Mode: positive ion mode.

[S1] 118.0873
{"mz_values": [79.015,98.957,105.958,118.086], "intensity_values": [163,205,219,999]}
The ion is C5H12NO2+. This scan alone may not settle the call. RT = 260 s

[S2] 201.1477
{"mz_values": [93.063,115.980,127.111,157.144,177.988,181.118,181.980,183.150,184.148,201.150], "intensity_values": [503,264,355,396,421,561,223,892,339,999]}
The ion is C11H21O3+. This scan alone may not settle the call. Some main peaks are unassigned, so the spectrum may be mixed. RT = 262 s

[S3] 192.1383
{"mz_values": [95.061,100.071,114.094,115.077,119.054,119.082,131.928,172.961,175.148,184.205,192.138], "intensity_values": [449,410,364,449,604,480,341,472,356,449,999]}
The ion is C12H18NO+. This scan alone may not settle the call. Some main peaks are unassigned, so the spectrum may be mixed. RT = 263 s

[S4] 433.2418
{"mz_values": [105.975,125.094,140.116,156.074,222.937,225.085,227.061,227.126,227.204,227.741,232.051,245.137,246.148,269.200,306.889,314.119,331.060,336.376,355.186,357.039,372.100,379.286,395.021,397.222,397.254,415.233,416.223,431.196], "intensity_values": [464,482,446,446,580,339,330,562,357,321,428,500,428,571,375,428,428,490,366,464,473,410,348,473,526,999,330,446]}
Precursor loses H2O to 415.233, 2 H2O to 397.222. RT = 265 s

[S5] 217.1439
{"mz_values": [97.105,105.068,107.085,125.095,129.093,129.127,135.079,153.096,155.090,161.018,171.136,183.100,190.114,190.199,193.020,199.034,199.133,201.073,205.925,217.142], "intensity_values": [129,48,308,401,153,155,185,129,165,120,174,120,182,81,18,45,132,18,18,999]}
Ion formula probably C11H21O4+. (p = 0.74). RT = 266 s.
Candidates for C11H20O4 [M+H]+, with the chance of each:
30% azelaic acid monoethyl ester, CCOC(=O)CCCCCCCC(=O)O
70% something else
Annotated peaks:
107.085: C8H11+
125.095: C8H13O+ (loss of C3H8O3)
129.127: C8H17O+ (loss of C3H4O3)
135.079: C9H11O+ (loss of C2H10O3)
183.100: C10H15O3+ (loss of CH6O)
199.133: C11H19O3+ (loss of H2O)
217.142: C11H21O4+ precursor

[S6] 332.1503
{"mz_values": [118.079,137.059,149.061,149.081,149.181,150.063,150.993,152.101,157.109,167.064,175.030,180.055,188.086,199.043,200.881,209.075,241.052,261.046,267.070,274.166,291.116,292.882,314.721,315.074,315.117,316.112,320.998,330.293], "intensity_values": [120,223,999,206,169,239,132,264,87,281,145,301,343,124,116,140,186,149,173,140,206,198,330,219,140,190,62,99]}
Ion formula probably C18H22NO5+. This scan alone may not settle the call. Some main peaks are unassigned, so the spectrum may be mixed. RT = 269 s

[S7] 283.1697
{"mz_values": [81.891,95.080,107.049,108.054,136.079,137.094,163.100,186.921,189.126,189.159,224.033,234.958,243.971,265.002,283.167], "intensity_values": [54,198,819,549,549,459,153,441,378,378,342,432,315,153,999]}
Ion formula probably C19H23O2+. This scan alone may not settle the call. Some main peaks are unassigned, so the spectrum may be mixed. RT = 269 s

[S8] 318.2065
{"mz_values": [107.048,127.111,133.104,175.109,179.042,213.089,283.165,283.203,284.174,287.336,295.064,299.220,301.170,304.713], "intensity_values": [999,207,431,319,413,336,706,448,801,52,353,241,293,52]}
Ion formula probably C19H28NO3+. Some main peaks are unassigned, so the spectrum may be mixed. RT = 269 s

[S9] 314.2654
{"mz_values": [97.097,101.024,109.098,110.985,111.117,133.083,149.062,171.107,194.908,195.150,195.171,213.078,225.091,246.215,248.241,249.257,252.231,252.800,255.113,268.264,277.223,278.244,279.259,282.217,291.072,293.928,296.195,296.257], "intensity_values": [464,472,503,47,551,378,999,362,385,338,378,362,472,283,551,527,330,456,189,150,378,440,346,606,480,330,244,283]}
Precursor loses 2 H2O to 278.244. Fragments with one fitting formula: 111.117 C8H15+. RT = 278 s

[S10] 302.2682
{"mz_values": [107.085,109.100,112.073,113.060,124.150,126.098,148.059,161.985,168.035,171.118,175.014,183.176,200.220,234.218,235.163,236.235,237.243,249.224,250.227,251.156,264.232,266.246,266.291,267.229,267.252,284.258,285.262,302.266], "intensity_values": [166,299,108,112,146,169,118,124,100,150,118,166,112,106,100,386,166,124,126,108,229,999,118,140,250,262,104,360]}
Ion formula probably C17H36NO3+. (p = 0.80). RT = 282 s.
Candidates, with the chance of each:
6% 2-dodecyl-5-(hydroxymethyl)pyrrolidine-3,4-diol, CCCCCCCCCCCCC1NC(CO)C(O)C1O as [M+H]+
4% 12-(2,3-Dihydroxycyclopentyl)-2-dodecanone, CC(=O)CCCCCCCCCCC1CCC(O)C1O as [M+NH4]+
90% something else
Annotated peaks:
107.085: C8H11+
109.100: C8H13+
113.060: C6H9O2+
183.176: C12H23O+
236.235: C16H30N+ (loss of CH6O3)
266.246: C17H32NO+ (loss of 2 H2O)
284.258: C17H34NO2+ (loss of H2O)
302.266: C17H36NO3+ precursor

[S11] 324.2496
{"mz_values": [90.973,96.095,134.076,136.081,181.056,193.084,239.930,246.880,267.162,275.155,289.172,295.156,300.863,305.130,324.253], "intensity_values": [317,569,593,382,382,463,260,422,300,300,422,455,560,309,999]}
Ion formula probably C17H35NNaO3+. Another ion of the same compound would help confirm this. Some main peaks are unassigned, so the spectrum may be mixed. RT = 282 s

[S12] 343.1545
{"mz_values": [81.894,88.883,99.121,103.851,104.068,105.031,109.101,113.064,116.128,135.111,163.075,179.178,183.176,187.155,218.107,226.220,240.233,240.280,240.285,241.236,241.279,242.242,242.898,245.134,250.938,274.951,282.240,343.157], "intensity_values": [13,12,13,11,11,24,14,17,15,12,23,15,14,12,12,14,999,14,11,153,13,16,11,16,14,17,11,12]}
Ion formula probably C20H23O5+. Some main peaks are unassigned, so the spectrum may be mixed. RT = 283 s

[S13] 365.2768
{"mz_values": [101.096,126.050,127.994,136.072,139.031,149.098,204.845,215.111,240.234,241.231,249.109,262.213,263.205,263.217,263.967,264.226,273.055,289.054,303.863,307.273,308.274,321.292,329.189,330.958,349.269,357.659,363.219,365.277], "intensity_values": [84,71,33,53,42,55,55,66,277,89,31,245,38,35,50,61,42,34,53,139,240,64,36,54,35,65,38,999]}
Lauramidopropyl betaine, CCCCCCCCCCCC(=O)NCCC[N+](C)(C)CC(=O)[O-] or a close isomer (C19H38N2O3, [M+Na]+). RT = 283 s

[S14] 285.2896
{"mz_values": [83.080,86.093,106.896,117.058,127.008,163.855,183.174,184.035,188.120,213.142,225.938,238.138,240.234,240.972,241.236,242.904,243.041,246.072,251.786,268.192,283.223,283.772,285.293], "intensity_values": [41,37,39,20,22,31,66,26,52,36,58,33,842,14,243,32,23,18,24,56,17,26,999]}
Likely formula C17H36N2O ([M+H]+, ion C17H37N2O+). This scan alone may not settle the call. (p = 0.89). RT = 287 s.
Candidates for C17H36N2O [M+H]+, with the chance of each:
11% N-[2-(dimethylamino)ethyl]tridecanamide, CCCCCCCCCCCCC(=O)NCCN(C)C
7% N-[3-(Dimethylamino)propyl]dodecanamide, CCCCCCCCCCCC(=O)NCCCN(C)C
6% N-[3-(ethylamino)propyl]dodecanamide, CCCCCCCCCCCC(=O)NCCCNCC
3% N-[2-(ethylamino)ethyl]tridecanamide, CCCCCCCCCCCCC(=O)NCCNCC
73% something else
Annotated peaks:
183.174: C12H23O+
240.234: C15H30NO+ (loss of C2H7N)
285.293: C17H37N2O+ precursor

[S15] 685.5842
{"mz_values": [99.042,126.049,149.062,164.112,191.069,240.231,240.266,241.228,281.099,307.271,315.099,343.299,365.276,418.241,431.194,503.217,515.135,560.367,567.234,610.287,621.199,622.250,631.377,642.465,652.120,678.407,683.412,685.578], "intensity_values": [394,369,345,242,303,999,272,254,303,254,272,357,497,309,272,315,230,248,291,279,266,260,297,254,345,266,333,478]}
The ion is C38H77N4O6+. This scan alone may not settle the call. RT = 288 s

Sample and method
Sample origin: Homo sapiens
Instrument: maXis
Time: week 9
Method: C18 positive ESI, maXis Q-TOF
Material: skin swab, Arm
Clinical group: healthy
Treatment: personal products resumed
Dataset: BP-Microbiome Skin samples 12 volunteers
